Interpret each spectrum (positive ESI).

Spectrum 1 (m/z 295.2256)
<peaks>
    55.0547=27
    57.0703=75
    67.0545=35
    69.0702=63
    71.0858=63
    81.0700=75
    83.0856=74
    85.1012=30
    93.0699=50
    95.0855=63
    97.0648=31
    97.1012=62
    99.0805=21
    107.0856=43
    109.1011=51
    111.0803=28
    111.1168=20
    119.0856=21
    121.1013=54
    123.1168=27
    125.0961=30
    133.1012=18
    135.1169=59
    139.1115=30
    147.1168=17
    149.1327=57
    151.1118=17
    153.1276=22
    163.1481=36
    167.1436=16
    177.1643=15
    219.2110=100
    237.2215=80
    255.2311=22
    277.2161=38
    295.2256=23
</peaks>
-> C18H31O3+; most likely C18H30O3 as [M+H]+. No structure assigned. A better scan would help confirm this. RT = 6.1 min.
Peaks: 55.0547: C4H7+ | 57.0703: C4H9+ | 67.0545: C5H7+ | 69.0702: C5H9+ | 71.0858: C5H11+ | 81.0700: C6H9+ | 83.0856: C6H11+ | 85.1012: C6H13+ | 93.0699: C7H9+ | 95.0855: C7H11+ | 97.0648: C6H9O+ | 97.1012: C7H13+ | 99.0805: C6H11O+ | 107.0856: C8H11+ | 109.1011: C8H13+ | 111.0803: C7H11O+ | 111.1168: C8H15+ | 119.0856: C9H11+ | 121.1013: C9H13+ | 123.1168: C9H15+ | 125.0961: C8H13O+ | 133.1012: C10H13+ | 135.1169: C10H15+ | 139.1115: C9H15O+ | 147.1168: C11H15+ | 149.1327: C11H17+ | 151.1118: C10H15O+ | 153.1276: C10H17O+ | 163.1481: C12H19+ | 167.1436: C11H19O+ | 177.1643: C13H21+ | 219.2110: C16H27+ (loss of C2H4O3) | 237.2215: C16H29O+ (loss of C2H2O2) | 277.2161: C18H29O2+ (loss of H2O) | 295.2256: precursor

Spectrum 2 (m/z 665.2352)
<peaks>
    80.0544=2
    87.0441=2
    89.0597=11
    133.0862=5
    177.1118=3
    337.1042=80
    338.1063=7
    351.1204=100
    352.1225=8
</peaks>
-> Low-mass fragments fit 133.0862 C6H13O3+, 89.0597 C4H9O2+. Tentative formulas, best first: C32H42O13P+ (score 0.28, explains 96%); C37H38NaO10+ (score 0.18, explains 96%). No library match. RT = 6.1 min

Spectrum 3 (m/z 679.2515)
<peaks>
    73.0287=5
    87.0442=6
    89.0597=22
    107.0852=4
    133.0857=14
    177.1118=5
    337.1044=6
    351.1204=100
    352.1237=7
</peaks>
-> Ion formula probably C38H40NaO10+. RT = 6.1 min.
Peaks: 73.0287: C3H5O2+ | 87.0442: C4H7O2+ | 337.1044: C18H18NaO5+ | 351.1204: C19H20NaO5+

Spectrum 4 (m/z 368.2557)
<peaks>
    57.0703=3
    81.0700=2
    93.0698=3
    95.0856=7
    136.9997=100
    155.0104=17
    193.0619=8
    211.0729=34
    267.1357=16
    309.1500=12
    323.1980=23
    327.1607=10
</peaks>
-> Ion formula probably C17H39NO5P+. RT = 6.1 min.
Peaks: 95.0856: C7H11+ | 136.9997: C3H6O4P+ | 155.0104: C3H8O5P+ | 193.0619: C7H14O4P+ | 211.0729: C7H16O5P+ | 267.1357: C11H24O5P+ | 323.1980: C15H32O5P+ (loss of C2H7N)

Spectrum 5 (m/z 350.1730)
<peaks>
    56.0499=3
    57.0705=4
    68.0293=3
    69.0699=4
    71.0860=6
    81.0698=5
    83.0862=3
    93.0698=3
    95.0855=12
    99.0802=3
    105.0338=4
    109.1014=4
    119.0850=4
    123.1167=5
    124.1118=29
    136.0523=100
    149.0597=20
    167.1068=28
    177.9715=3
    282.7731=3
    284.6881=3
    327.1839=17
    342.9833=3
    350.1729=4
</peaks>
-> Low-mass fragments fit 124.1118 C8H14N+, 123.1167 C9H15+, 95.0855 C7H11+, 71.0860 C5H11+. Tentative formulas, best first: C22H24NO3+ (score 0.13, explains 84%). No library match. RT = 6.2 min

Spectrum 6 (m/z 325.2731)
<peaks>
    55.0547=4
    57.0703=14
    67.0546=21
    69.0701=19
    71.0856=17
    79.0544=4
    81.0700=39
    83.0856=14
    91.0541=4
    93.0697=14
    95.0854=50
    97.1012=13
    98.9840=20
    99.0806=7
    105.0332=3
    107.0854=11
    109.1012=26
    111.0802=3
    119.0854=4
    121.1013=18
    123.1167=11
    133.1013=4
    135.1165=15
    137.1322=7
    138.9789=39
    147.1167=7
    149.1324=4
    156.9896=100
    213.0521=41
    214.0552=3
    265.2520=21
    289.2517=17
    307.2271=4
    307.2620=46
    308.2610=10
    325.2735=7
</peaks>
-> C20H37O3+; most likely C20H36O3 as [M+H]+. No structure assigned. RT = 6.2 min.
Peaks: 57.0703: C4H9+ | 67.0546: C5H7+ | 69.0701: C5H9+ | 71.0856: C5H11+ | 81.0700: C6H9+ | 83.0856: C6H11+ | 93.0697: C7H9+ | 95.0854: C7H11+ | 97.1012: C7H13+ | 99.0806: C6H11O+ | 107.0854: C8H11+ | 109.1012: C8H13+ | 121.1013: C9H13+ | 123.1167: C9H15+ | 133.1013: C10H13+ | 135.1165: C10H15+ | 137.1322: C10H17+ | 147.1167: C11H15+ | 265.2520: C18H33O+ (loss of C2H4O2) | 289.2517: C20H33O+ (loss of 2 H2O) | 307.2620: C20H35O2+ (loss of H2O) | 325.2735: precursor

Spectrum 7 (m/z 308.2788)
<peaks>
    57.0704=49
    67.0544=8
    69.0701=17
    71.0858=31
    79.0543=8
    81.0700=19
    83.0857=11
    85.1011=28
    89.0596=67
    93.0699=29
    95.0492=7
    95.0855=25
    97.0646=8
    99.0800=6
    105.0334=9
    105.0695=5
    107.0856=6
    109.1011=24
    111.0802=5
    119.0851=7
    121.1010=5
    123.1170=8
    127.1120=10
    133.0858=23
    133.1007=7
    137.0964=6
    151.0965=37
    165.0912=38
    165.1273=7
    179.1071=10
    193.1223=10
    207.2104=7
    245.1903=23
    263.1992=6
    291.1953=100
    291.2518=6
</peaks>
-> C16H38NO4+; most likely C16H34O4 as [M+NH4]+. No structure assigned. Class: Organooxygen compounds. RT = 6.2 min.
Ranked candidates for C16H34O4 [M+NH4]+: 2-[2-(2-decoxyethoxy)ethoxy]ethanol, CCCCCCCCCCOCCOCCOCCO (0.38) | 2-[2-[2-(7-methylnonoxy)ethoxy]ethoxy]ethanol, CCC(C)CCCCCCOCCOCCOCCO (0.04) | 2-[2-[2-(8-methylnonoxy)ethoxy]ethoxy]ethanol, CC(C)CCCCCCCOCCOCCOCCO (0.04) | other (0.54)
Peaks: 57.0704: C4H9+ | 67.0544: C5H7+ | 69.0701: C5H9+ | 71.0858: C5H11+ | 79.0543: C6H7+ | 81.0700: C6H9+ | 83.0857: C6H11+ | 85.1011: C6H13+ | 93.0699: C7H9+ | 95.0492: C6H7O+ | 95.0855: C7H11+ | 97.0646: C6H9O+ | 99.0800: C6H11O+ | 105.0695: C8H9+ | 107.0856: C8H11+ | 109.1011: C8H13+ | 111.0802: C7H11O+ | 119.0851: C9H11+ | 121.1010: C9H13+ | 123.1170: C9H15+ | 127.1120: C8H15O+ | 133.1007: C10H13+ | 137.0964: C9H13O+ | 151.0965: C6H15O4+ | 165.1273: C11H17O+ | 207.2104: C15H27+ | 291.2518: C16H35O4+ (loss of NH3)

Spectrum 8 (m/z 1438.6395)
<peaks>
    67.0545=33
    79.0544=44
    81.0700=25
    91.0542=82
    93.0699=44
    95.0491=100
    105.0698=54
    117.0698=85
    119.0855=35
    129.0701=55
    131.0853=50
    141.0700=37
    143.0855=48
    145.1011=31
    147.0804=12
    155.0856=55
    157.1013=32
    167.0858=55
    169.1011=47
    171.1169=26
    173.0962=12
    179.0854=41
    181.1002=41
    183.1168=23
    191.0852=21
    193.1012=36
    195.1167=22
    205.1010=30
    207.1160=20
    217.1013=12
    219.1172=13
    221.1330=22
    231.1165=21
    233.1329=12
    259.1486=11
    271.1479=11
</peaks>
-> Low-mass fragments fit 171.1169 C13H15+, 169.1011 C13H13+, 157.1013 C12H13+, 155.0856 C12H11+, 145.1011 C11H13+, 143.0855 C11H11+, 141.0700 C11H9+, 131.0853 C10H11+, 129.0701 C10H9+, 119.0855 C9H11+, 117.0698 C9H9+, 105.0698 C8H9+, 95.0491 C6H7O+, 93.0699 C7H9+, 91.0542 C7H7+, 81.0700 C6H9+, 79.0544 C6H7+, 67.0545 C5H7+. Formula: undetermined. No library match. RT = 6.3 min

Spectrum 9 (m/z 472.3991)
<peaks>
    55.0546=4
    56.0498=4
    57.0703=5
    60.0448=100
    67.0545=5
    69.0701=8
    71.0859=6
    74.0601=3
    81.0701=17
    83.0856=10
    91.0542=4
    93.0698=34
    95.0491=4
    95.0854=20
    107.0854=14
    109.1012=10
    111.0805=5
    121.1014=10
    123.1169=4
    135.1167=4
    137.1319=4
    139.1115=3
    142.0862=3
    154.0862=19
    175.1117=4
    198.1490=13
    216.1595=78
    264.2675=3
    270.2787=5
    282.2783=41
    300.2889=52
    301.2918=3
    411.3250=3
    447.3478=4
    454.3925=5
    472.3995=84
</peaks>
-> Tentatively the lipid Cer 27:1;O4 (C27H53NO5, [M+H]+). RT = 6.3 min.
Peaks: 57.0703: C4H9+ | 60.0448: C2H6NO+ | 67.0545: C5H7+ | 69.0701: C5H9+ | 71.0859: C5H11+ | 81.0701: C6H9+ | 83.0856: C6H11+ | 93.0698: C7H9+ | 95.0491: C6H7O+ | 95.0854: C7H11+ | 107.0854: C8H11+ | 109.1012: C8H13+ | 111.0805: C7H11O+ | 121.1014: C9H13+ | 135.1167: C10H15+ | 137.1319: C10H17+ | 154.0862: C8H12NO2+ | 198.1490: C11H20NO2+ | 216.1595: C11H22NO3+ | 270.2787: C17H36NO+ | 282.2783: C18H36NO+ | 300.2889: C18H38NO2+ | 472.3995: precursor

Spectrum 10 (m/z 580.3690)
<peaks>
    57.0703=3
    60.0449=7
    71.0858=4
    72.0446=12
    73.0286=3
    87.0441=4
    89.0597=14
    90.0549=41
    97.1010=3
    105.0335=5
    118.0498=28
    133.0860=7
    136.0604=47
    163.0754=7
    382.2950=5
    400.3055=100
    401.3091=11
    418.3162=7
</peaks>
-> Ion formula probably C28H54NO11+. RT = 6.4 min.
Peaks: 60.0449: C2H6NO+ | 71.0858: C5H11+ | 72.0446: C3H6NO+ | 89.0597: C4H9O2+ | 90.0549: C3H8NO2+ | 105.0335: C7H5O+ | 118.0498: C4H8NO3+ | 133.0860: C6H13O3+ | 136.0604: C4H10NO4+ | 163.0754: C10H11O2+ | 382.2950: C22H40NO4+ | 400.3055: C22H42NO5+ | 418.3162: C22H44NO6+

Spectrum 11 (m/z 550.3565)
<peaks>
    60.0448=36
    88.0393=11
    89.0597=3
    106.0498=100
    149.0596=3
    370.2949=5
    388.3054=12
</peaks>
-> Precursor loses C6H10O5 to 388.3054. Low-mass fragments fit 106.0498 C3H8NO3+, 88.0393 C3H6NO2+, 60.0448 C2H6NO+. Tentative formulas, best first: C27H52NO10+ (score 0.39, explains 89%). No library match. RT = 6.4 min

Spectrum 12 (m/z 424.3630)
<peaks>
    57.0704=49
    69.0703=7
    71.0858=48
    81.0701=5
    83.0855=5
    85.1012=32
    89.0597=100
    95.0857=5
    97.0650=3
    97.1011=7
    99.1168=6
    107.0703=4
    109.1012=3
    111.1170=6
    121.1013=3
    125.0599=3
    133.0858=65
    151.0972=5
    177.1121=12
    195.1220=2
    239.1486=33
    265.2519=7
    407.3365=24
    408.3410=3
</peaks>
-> [M+NH4]+ of C22H46O6; a weak lead is Laureth-5, CCCCCCCCCCCCOCCOCCOCCOCCOCCO or something close to it. Class: Organooxygen compounds. RT = 6.7 min.
Ranked candidates for C22H46O6 [M+NH4]+: Laureth-5, CCCCCCCCCCCCOCCOCCOCCOCCOCCO (0.69) | CCCCCC(C)CCCCCOCCOCCOCCOCCOCCO (0.07) | CCCCCCCCC(C)CCOCCOCCOCCOCCOCCO (0.06) | CCCCCCC(C)CCCCOCCOCCOCCOCCOCCO (0.03) | other (0.15)
Peaks: 57.0704: C4H9+ | 69.0703: C5H9+ | 71.0858: C5H11+ | 81.0701: C6H9+ | 83.0855: C6H11+ | 85.1012: C6H13+ | 95.0857: C7H11+ | 97.1011: C7H13+ | 99.1168: C7H15+ | 107.0703: C4H11O3+ | 111.1170: C8H15+ | 151.0972: C6H15O4+ | 239.1486: C10H23O6+ | 407.3365: C22H47O6+ (loss of NH3)

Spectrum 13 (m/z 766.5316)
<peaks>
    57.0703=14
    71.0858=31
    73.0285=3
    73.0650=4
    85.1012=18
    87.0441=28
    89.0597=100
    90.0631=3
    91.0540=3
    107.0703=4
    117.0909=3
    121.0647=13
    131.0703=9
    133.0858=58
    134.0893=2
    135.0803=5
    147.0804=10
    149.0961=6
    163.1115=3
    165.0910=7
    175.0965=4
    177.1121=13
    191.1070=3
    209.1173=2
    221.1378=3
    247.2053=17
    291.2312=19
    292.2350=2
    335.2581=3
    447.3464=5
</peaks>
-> [M+NH4]+ of C39H72O13; a weak lead is CCCCCCCCCc1ccc(OCCOCCOCCOCCOCCOCCOCCOCCOCCOCCOCCOCCO)cc1 or something close to it. RT = 6.7 min.
Ranked candidates for C39H72O13 [M+NH4]+: CCCCCCCCCc1ccc(OCCOCCOCCOCCOCCOCCOCCOCCOCCOCCOCCOCCO)cc1 (0.33) | CCCCCCC(C)(C)c1ccc(OCCOCCOCCOCCOCCOCCOCCOCCOCCOCCOCCOCCO)cc1 (0.04) | other (0.63)
Peaks: 57.0703: C4H9+ | 71.0858: C5H11+ | 73.0650: C4H9O+ | 85.1012: C6H13+ | 87.0441: C4H7O2+ | 89.0597: C4H9O2+ | 121.0647: C8H9O+ | 131.0703: C6H11O3+ | 133.0858: C6H13O3+ | 135.0803: C9H11O+ | 147.0804: C10H11O+ | 149.0961: C10H13O+ | 165.0910: C10H13O2+ | 175.0965: C8H15O4+ | 177.1121: C8H17O4+ | 247.2053: C17H27O+ | 291.2312: C19H31O2+

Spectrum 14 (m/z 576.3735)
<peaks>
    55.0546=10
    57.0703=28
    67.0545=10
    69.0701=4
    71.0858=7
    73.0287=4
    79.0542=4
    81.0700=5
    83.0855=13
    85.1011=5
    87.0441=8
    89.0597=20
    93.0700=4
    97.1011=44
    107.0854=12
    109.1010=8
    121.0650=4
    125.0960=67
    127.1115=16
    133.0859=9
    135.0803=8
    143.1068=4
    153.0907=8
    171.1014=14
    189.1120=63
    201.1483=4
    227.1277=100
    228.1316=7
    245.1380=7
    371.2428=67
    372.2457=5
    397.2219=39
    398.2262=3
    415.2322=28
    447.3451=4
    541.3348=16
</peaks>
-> Ion formula probably C29H54NO10+. RT = 6.7 min.
Peaks: 55.0546: C4H7+ | 57.0703: C4H9+ | 67.0545: C5H7+ | 71.0858: C5H11+ | 81.0700: C6H9+ | 83.0855: C6H11+ | 85.1011: C6H13+ | 87.0441: C4H7O2+ | 89.0597: C4H9O2+ | 93.0700: C7H9+ | 97.1011: C7H13+ | 107.0854: C8H11+ | 109.1010: C8H13+ | 121.0650: C8H9O+ | 125.0960: C8H13O+ | 127.1115: C8H15O+ | 133.0859: C6H13O3+ | 135.0803: C9H11O+ | 143.1068: C8H15O2+ | 153.0907: C9H13O2+ | 171.1014: C9H15O3+ | 189.1120: C9H17O4+ | 201.1483: C11H21O3+ | 227.1277: C12H19O4+ | 245.1380: C12H21O5+ | 371.2428: C20H35O6+ | 415.2322: C21H35O8+ | 541.3348: C29H49O9+ (loss of H2O + NH3)

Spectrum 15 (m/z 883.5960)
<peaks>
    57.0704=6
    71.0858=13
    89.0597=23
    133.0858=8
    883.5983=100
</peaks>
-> C43H88NaO16+; most likely C43H88O16 as [M+Na]+. No structure assigned. This ion alone may not settle the call. RT = 7.0 min.
Peaks: 57.0704: C4H9+ | 71.0858: C5H11+ | 89.0597: C4H9O2+ | 133.0858: C6H13O3+ | 883.5983: precursor

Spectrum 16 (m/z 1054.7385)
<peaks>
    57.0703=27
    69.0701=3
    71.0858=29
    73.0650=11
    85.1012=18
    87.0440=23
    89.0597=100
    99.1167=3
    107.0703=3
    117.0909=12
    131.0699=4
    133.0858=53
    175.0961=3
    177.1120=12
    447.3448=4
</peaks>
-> Ion formula probably C51H108NO20+. Class: Organooxygen compounds. RT = 7.0 min.
Ranked candidates for C51H104O20 [M+NH4]+: CCCCCCCCCCCCCOCCOCCOCCOCCOCCOCCOCCOCCOCCOCCOCCOCCOCCOCCOCCOCCOCCOCCOCCO (0.24) | CC(C)CCCCCCCCCCOCCOCCOCCOCCOCCOCCOCCOCCOCCOCCOCCOCCOCCOCCOCCOCCOCCOCCOCCO (0.05) | other (0.71)
Peaks: 57.0703: C4H9+ | 71.0858: C5H11+ | 73.0650: C4H9O+ | 85.1012: C6H13+ | 87.0440: C4H7O2+ | 89.0597: C4H9O2+ | 117.0909: C6H13O2+ | 131.0699: C6H11O3+ | 133.0858: C6H13O3+ | 177.1120: C8H17O4+ | 447.3448: C28H47O4+

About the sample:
Acquired on: Q Exactive
This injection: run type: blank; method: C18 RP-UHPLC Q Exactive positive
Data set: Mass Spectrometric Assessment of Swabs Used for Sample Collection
Keywords: Swab, metabolomics, GNPS, feces
Accession: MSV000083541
